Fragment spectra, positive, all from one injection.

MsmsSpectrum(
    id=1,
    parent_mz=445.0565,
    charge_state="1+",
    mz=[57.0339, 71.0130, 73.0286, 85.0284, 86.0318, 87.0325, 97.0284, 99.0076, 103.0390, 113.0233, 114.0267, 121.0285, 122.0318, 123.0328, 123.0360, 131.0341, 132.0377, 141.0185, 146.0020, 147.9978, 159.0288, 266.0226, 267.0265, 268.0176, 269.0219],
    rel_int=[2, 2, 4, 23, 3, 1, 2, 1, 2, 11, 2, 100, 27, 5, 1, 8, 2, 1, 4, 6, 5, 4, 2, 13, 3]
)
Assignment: Fragments with one fitting formula: 131.0341 C5H7O4+, 113.0233 C5H5O3+, 85.0284 C4H5O2+. Eluted at 211 s.

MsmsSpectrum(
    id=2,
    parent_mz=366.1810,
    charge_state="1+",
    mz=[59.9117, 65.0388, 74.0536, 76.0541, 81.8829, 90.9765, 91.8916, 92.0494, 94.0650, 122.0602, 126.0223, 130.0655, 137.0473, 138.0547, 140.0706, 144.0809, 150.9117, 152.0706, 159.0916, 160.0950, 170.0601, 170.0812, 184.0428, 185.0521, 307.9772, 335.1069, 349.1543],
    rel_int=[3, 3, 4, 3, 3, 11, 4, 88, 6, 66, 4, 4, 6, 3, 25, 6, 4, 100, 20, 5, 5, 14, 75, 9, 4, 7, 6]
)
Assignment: Fragments with one fitting formula: 170.0812 C8H12NO3+, 159.0916 C10H11N2+, 152.0706 C8H10NO2+, 144.0809 C10H10N+, 140.0706 C7H10NO2+, 122.0602 C7H8NO+, 94.0650 C6H8N+, 92.0494 C6H6N+. Possible markers: 159.0916 (tryptophan immonium). Eluted at 202 s.

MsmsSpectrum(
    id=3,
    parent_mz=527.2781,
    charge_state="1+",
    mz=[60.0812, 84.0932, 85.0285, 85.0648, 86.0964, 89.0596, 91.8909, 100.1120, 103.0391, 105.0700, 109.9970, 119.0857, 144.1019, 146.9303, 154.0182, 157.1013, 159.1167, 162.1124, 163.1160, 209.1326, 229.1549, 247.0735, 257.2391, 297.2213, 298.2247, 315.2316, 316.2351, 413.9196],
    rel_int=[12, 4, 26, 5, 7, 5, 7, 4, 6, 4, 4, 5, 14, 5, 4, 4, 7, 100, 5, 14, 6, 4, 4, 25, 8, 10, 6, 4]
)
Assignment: Candidate ion formulas, none certain: C26H43N2O7S+, score 0.63. If C26H43N2O7S+: assigned ions: 315.2316 C21H31O2+, 297.2213 C21H29O+, 229.1549 C11H21N2O3+, 162.1124 C7H16NO3+, 159.1167 C12H15+, 157.1013 C12H13+, 144.1019 C7H14NO2+, 119.0857 C9H11+, 105.0700 C8H9+, 103.0391 C4H7O3+, 100.1120 C6H14N+, 86.0964 C5H12N+, 85.0648 C5H9O+, 85.0285 C4H5O2+, 60.0812 C3H10N+. Eluted at 202 s.

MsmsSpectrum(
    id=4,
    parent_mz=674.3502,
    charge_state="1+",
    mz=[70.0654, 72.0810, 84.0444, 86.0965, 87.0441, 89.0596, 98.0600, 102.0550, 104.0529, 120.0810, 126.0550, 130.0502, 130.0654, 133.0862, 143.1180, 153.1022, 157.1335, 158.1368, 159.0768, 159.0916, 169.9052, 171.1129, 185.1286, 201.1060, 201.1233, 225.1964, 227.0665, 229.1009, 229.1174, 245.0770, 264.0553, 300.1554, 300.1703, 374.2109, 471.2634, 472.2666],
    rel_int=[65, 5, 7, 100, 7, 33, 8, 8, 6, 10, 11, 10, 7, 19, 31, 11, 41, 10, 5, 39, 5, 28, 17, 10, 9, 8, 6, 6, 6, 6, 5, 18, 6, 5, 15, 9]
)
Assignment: Fragments with one fitting formula: 171.1129 C8H15N2O2+, 159.0916 C10H11N2+, 159.0768 C6H11N2O3+, 157.1335 C8H17N2O+, 153.1022 C8H13N2O+, 143.1180 C7H15N2O+, 133.0862 C6H13O3+, 130.0654 C9H8N+, 130.0502 C5H8NO3+, 126.0550 C6H8NO2+, 120.0810 C8H10N+, 102.0550 C4H8NO2+, 98.0600 C5H8NO+, 89.0596 C4H9O2+, 87.0441 C4H7O2+, 86.0965 C5H12N+, 84.0444 C4H6NO+, 72.0810 C4H10N+, 70.0654 C4H8N+. Possible markers: 159.0916 (tryptophan immonium), 133.0862 (polyethylene glycol unit), 89.0596 (polyethylene glycol unit). Candidate ion formulas, none certain: C32H48N7O9+, score 0.13. Eluted at 186 s.

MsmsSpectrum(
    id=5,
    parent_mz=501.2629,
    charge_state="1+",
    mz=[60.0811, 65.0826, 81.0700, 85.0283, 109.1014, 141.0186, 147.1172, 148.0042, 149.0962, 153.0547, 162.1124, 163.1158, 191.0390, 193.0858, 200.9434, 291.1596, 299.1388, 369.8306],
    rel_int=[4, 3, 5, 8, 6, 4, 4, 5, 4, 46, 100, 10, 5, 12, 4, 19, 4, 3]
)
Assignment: Ion formula probably C27H42NaO5S+. Another ion of the same compound would help confirm this. Much of the strong signal is not assigned to this ion. Eluted at 220 s.

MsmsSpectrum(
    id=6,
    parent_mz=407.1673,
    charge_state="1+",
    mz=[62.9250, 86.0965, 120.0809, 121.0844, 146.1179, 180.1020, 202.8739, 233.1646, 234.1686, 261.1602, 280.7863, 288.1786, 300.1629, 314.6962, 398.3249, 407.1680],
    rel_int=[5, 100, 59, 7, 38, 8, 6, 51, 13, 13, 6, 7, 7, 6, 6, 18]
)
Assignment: Fragments with one fitting formula: 146.1179 C7H16NO2+, 120.0809 C8H10N+, 86.0965 C5H12N+. Possible markers: 120.0809 (phenylalanine immonium), 86.0965 (leucine or isoleucine immonium). Eluted at 211 s.

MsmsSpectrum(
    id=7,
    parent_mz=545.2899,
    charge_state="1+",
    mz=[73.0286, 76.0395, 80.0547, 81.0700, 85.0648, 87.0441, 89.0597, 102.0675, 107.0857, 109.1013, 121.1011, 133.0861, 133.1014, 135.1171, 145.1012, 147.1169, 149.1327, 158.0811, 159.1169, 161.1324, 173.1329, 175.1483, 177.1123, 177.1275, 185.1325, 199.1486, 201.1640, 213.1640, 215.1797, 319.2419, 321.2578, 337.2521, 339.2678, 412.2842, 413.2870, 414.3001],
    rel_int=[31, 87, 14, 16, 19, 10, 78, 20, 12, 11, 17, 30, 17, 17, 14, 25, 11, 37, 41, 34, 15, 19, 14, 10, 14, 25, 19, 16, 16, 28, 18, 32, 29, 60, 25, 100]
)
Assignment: Fragments with one fitting formula: 173.1329 C13H17+, 161.1324 C12H17+, 159.1169 C12H15+, 158.0811 C7H12NO3+, 149.1327 C11H17+, 147.1169 C11H15+, 145.1012 C11H13+, 135.1171 C10H15+, 133.1014 C10H13+, 133.0861 C6H13O3+, 121.1011 C9H13+, 109.1013 C8H13+, 107.0857 C8H11+, 89.0597 C4H9O2+, 87.0441 C4H7O2+, 85.0648 C5H9O+, 81.0700 C6H9+, 76.0395 C2H6NO2+, 73.0286 C3H5O2+. Possible markers: 133.0861 (polyethylene glycol unit), 89.0597 (polyethylene glycol unit). Eluted at 225 s.

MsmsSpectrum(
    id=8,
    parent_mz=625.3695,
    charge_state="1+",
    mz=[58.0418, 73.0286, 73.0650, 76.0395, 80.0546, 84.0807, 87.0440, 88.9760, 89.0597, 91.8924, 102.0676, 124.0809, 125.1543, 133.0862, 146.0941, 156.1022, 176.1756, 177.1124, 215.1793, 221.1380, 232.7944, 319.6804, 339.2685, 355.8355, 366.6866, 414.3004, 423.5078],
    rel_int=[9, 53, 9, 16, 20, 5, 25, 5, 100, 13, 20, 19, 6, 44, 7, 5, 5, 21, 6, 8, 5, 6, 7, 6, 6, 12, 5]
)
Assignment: Ion formula probably C32H53N2O10+. Another ion of the same compound would help confirm this. Eluted at 232 s.
Peak formulas, by exact mass: m/z 414.3004 C26H40NO3+; m/z 339.2685 C24H35O+; m/z 221.1380 C10H21O5+; m/z 215.1793 C16H23+; m/z 177.1124 C8H17O4+; m/z 156.1022 C8H14NO2+; m/z 133.0862 C6H13O3+; m/z 89.0597 C4H9O2+; m/z 87.0440 C4H7O2+; m/z 84.0807 C5H10N+; m/z 76.0395 C2H6NO2+; m/z 73.0650 C4H9O+; m/z 73.0286 C3H5O2+

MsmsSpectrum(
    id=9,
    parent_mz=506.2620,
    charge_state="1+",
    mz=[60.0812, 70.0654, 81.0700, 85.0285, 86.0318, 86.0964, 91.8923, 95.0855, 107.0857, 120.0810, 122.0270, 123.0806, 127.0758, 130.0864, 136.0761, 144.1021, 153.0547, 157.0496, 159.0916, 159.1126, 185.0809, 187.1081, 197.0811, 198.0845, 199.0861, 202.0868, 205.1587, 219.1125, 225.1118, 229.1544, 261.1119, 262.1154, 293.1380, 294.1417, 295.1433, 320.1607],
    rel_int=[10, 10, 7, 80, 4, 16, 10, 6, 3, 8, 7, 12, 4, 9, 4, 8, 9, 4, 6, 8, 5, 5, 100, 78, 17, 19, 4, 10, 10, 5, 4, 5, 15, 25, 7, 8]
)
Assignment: Fragments with one fitting formula: 159.1126 C7H15N2O2+, 159.0916 C10H11N2+, 153.0547 C8H9O3+, 144.1021 C7H14NO2+, 130.0864 C6H12NO2+, 123.0806 C8H11O+, 120.0810 C8H10N+, 95.0855 C7H11+, 86.0964 C5H12N+, 85.0285 C4H5O2+, 81.0700 C6H9+, 70.0654 C4H8N+, 60.0812 C3H10N+. Possible markers: 86.0964 (leucine or isoleucine immonium), 85.0285 (the acylcarnitine marker). Eluted at 183 s.

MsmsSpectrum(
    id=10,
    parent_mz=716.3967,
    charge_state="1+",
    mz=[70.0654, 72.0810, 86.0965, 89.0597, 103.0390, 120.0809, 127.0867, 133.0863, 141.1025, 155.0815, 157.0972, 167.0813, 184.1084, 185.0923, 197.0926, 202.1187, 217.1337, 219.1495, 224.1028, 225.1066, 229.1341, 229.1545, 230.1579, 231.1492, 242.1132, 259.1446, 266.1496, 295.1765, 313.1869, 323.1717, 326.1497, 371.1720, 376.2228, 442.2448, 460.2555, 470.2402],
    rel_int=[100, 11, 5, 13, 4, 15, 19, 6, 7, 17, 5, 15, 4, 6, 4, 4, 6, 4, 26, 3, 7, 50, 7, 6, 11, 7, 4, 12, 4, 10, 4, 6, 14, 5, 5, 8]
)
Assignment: Fragments with one fitting formula: 167.0813 C8H11N2O2+, 155.0815 C7H11N2O2+, 141.1025 C7H13N2O+, 133.0863 C6H13O3+, 127.0867 C6H11N2O+, 120.0809 C8H10N+, 89.0597 C4H9O2+, 86.0965 C5H12N+, 72.0810 C4H10N+, 70.0654 C4H8N+. Possible markers: 70.0654 (proline immonium). Eluted at 194 s.

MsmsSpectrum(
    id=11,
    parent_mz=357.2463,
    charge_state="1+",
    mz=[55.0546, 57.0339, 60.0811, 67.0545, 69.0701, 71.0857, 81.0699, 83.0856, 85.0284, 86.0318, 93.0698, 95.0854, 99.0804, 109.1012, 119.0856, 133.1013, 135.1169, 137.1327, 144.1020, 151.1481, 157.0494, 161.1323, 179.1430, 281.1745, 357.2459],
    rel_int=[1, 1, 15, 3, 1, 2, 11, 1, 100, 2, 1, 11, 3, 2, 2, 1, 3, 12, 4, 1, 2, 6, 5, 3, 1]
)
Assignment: A weak lead: CAR 12:2;O, C19H33NO5, [M+H]+. What was isolated is the M+1 isotope of that ion. Eluted at 206 s.

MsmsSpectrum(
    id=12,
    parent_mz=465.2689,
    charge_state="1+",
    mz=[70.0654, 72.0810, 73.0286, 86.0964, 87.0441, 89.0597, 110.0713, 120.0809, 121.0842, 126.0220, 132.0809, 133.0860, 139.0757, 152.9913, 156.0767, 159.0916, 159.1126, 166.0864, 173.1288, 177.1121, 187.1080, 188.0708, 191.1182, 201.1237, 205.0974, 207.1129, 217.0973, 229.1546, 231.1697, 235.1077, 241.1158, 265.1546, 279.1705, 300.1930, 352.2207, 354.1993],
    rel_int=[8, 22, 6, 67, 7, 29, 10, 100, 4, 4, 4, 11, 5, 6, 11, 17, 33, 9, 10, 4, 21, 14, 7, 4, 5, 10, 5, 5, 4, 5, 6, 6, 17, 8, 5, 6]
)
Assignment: Fragments with one fitting formula: 173.1288 C8H17N2O2+, 166.0864 C9H12NO2+, 159.1126 C7H15N2O2+, 159.0916 C10H11N2+, 156.0767 C6H10N3O2+, 133.0860 C6H13O3+, 120.0809 C8H10N+, 110.0713 C5H8N3+, 89.0597 C4H9O2+, 87.0441 C4H7O2+, 86.0964 C5H12N+, 73.0286 C3H5O2+, 72.0810 C4H10N+, 70.0654 C4H8N+. Possible markers: 159.0916 (tryptophan immonium), 120.0809 (phenylalanine immonium), 89.0597 (polyethylene glycol unit). Eluted at 180 s.

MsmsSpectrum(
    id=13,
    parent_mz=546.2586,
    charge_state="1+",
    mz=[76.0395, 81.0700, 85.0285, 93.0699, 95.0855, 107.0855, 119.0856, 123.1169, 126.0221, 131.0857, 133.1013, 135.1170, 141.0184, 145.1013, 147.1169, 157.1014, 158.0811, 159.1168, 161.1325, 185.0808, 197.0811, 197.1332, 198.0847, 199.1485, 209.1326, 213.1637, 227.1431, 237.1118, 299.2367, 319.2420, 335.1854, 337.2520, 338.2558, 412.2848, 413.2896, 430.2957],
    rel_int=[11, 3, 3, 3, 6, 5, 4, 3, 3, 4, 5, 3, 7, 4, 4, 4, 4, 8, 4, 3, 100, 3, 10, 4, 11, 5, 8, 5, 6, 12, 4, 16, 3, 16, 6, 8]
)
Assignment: Fragments with one fitting formula: 159.1168 C12H15+, 141.0184 C6H5O4+, 107.0855 C8H11+, 95.0855 C7H11+, 76.0395 C2H6NO2+. Candidate ion formulas, none certain: C27H42NNaO7P+, score 0.16. Eluted at 216 s.

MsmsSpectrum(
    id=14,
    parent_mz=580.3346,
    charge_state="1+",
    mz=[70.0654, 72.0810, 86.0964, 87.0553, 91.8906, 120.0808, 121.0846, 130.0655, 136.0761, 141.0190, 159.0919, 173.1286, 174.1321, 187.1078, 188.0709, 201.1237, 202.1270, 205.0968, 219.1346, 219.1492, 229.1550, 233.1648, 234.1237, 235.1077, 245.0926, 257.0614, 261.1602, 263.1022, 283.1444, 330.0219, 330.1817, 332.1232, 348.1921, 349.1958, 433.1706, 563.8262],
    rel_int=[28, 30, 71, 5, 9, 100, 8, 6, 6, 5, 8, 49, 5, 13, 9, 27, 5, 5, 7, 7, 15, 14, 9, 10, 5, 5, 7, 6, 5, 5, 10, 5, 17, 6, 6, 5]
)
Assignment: Ion formula probably C28H46N5O8+. Another ion of the same compound would help confirm this. Eluted at 179 s.
Peak formulas, by exact mass: m/z 348.1921 C18H26N3O4+; m/z 330.1817 C18H24N3O3+; m/z 283.1444 C17H19N2O2+; m/z 263.1022 C13H15N2O4+; m/z 261.1602 C15H21N2O2+; m/z 245.0926 C13H13N2O3+; m/z 235.1077 C12H15N2O3+; m/z 234.1237 C12H16N3O2+; m/z 233.1648 C14H21N2O+; m/z 229.1550 C11H21N2O3+; m/z 219.1492 C13H19N2O+; m/z 219.1346 C9H19N2O4+; m/z 205.0968 C11H13N2O2+; m/z 201.1237 C9H17N2O3+; m/z 188.0709 C11H10NO2+; m/z 187.1078 C8H15N2O3+; m/z 173.1286 C8H17N2O2+; m/z 159.0919 C10H11N2+; m/z 141.0190 C6H5O4+; m/z 136.0761 C8H10NO+; m/z 130.0655 C9H8N+; m/z 120.0808 C8H10N+; m/z 87.0553 C3H7N2O+; m/z 86.0964 C5H12N+; m/z 72.0810 C4H10N+; m/z 70.0654 C4H8N+

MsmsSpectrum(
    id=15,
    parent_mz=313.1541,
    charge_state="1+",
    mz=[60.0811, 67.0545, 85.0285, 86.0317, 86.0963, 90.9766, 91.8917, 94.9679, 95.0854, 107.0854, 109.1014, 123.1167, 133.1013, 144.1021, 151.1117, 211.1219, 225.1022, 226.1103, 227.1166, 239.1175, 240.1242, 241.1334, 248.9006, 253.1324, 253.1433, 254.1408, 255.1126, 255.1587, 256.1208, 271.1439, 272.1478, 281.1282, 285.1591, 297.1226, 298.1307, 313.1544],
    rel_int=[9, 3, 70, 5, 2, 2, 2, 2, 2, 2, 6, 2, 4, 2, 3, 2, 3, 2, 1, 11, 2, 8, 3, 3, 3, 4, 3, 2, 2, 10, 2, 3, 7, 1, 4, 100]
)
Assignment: Losses from the precursor: CO to 285.1591, C2H2O to 271.1439. Candidate ion formulas, none certain: C18H21N2O3+, score 0.57. If right, neutral C18H20N2O3, [M+H]+. If C18H21N2O3+: fragments: 285.1591 C17H21N2O2+, 281.1282 C17H17N2O2+, 271.1439 C16H19N2O2+, 255.1126 C15H15N2O2+, 241.1334 C15H17N2O+, 239.1175 C15H15N2O+, 151.1117 C10H15O+, 133.1013 C10H13+, 109.1014 C8H13+, 85.0285 C4H5O2+, 67.0545 C5H7+, 60.0811 C3H10N+. Eluted at 213 s.

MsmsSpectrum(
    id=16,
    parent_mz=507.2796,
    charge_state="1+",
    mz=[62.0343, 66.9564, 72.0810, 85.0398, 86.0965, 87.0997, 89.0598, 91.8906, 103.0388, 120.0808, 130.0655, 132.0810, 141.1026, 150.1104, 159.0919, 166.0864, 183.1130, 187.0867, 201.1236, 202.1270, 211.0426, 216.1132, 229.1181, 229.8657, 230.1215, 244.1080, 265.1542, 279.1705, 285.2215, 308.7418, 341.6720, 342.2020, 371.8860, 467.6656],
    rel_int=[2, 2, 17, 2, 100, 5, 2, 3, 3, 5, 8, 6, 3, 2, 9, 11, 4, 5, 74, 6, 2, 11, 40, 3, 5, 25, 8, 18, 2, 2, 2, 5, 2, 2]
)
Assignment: Tentatively CC(C)CC(NC(=O)C(NC(=O)C(N)CCC(=O)O)C(C)C)C(=O)NC(Cc1ccccc1)C(=O)O or a related isomer (C25H38N4O7, [M+H]+). Likely class: Polypeptides. Eluted at 196 s.
Peak formulas, by exact mass: m/z 342.2020 C16H28N3O5+ loss of C9H11NO2; m/z 279.1705 C15H23N2O3+; m/z 265.1542 C14H21N2O3+; m/z 244.1080 C13H14N3O2+; m/z 229.1181 C10H17N2O4+; m/z 216.1132 C12H14N3O+; m/z 201.1236 C9H17N2O3+; m/z 187.0867 C11H11N2O+; m/z 166.0864 C9H12NO2+; m/z 159.0919 C10H11N2+; m/z 132.0810 C9H10N+; m/z 130.0655 C9H8N+; m/z 120.0808 C8H10N+; m/z 86.0965 C5H12N+; m/z 72.0810 C4H10N+

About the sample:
Sample origin: Homo sapiens
Mass spectrometer: Q Exactive
Preparation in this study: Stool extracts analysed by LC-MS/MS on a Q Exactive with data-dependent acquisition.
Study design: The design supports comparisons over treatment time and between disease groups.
Material: feces
Clinical group: Crohn's disease
Time: week 0
Project: Untargeted Metabolomics Samples UCSD
Tags: untargeted metabolomics, LCMS
